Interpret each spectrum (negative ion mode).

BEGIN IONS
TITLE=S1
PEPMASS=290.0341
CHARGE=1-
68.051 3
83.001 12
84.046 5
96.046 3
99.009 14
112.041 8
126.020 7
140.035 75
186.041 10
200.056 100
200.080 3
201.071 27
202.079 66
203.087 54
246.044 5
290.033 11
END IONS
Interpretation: By mass alone: 140.035 C6H6NO3-, 126.020 C5H4NO3-, 112.041 C5H6NO2-, 99.009 C4H3O3-, 84.046 C4H6NO-. It comes off at 5.3 min. Energy setting: 40.

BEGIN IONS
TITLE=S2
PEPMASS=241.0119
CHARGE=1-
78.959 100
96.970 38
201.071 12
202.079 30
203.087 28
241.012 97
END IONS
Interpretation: Likely formula C6H11O8P ([M-H]-, ion C6H10O8P-). (p = 0.84). It comes off at 5.3 min. Energy setting: 40.
Annotated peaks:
  78.959 O3P-
  96.970 H2O4P-
  241.012 C6H10O8P- precursor
Ranked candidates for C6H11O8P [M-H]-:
  O=P1(O)OC2OC(C(O)CO)C(O)C2O1 0.17
  Inositol cyclic phosphate, O=P1(O)OC2C(O)C(O)C(O)C(O)C2O1 0.12
  O=P1(O)OCC2OC(O)C(O)C(O)C2O1 0.04
  other 0.67

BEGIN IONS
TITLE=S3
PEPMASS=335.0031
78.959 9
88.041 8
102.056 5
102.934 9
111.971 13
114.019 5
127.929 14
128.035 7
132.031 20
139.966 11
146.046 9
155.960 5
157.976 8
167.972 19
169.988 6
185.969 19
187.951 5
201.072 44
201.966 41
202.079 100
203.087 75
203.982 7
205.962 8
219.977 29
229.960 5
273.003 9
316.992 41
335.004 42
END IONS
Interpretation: Mass differences fit H2O to 316.992. By mass alone: 128.035 C5H6NO3-, 102.056 C4H8NO2-, 88.041 C3H6NO2-. It comes off at 5.3 min. Energy setting: 40.

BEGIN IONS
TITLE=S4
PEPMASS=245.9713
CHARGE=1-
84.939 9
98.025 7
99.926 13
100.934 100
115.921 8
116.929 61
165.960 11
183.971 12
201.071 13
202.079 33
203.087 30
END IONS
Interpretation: Likely inorganic or metal-containing ion. (p = 0.80). It comes off at 5.3 min. Energy setting: 40.

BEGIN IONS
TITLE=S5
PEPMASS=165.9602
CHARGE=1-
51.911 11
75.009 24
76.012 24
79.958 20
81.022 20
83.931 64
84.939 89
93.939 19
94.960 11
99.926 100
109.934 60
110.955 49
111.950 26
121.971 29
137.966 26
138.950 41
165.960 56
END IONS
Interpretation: Likely inorganic or metal-containing ion. (p = 0.80). It comes off at 5.3 min. Energy setting: 40.

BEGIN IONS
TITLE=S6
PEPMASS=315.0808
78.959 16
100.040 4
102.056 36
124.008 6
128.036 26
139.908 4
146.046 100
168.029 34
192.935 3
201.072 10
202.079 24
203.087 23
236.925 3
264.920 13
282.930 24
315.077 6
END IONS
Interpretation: By mass alone: 146.046 C5H8NO4-, 128.036 C5H6NO3-, 102.056 C4H8NO2-. It comes off at 5.3 min. Energy setting: 40.

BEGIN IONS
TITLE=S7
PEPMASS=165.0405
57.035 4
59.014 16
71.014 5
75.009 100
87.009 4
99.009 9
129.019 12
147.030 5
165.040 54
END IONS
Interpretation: Likely Xylonic acid, O=C(O)C(O)C(O)C(O)CO (C5H10O6, [M-H]-). (p = 0.78). It comes off at 5.3 min. Energy setting: 40.
Annotated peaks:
  57.035 C3H5O-
  59.014 C2H3O2- acetate or sugar cross-ring ion
  71.014 C3H3O2- loss of C2H6O4
  75.009 C2H3O3- loss of C3H6O3
  99.009 C4H3O3- loss of CH6O3
  129.019 C5H5O4- loss of 2 H2O
  147.030 C5H7O5- loss of H2O
  165.040 C5H9O6- precursor
Ranked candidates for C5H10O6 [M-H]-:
  Xylonic acid, O=C(O)C(O)C(O)C(O)CO 0.78
  other 0.22

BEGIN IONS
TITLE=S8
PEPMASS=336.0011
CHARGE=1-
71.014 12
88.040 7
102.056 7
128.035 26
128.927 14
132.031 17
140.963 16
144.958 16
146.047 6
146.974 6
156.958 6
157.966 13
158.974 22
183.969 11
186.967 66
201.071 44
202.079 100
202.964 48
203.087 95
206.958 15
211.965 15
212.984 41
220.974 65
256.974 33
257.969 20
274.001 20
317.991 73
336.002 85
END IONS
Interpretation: Mass differences fit H2O to 317.991, C5H7NO3 to 206.958. By mass alone: 128.035 C5H6NO3-, 102.056 C4H8NO2-, 88.040 C3H6NO2-, 71.014 C3H3O2-. It comes off at 5.3 min. Energy setting: 40.

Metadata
Acquired on: Thermo Orbitrap Exploris 120
Run type: pooled QC
Sample: material: Colon; chromatography: HILIC; Premier ZHILIC column (2.1 × 100 mm, 1.7 μm)
Dataset: In Vivo Metabolic Flux Analysis of Glycolysis and the Pentose Phosphate Pathway Using U-¹³C-Glucose Stable Isotope Tracing
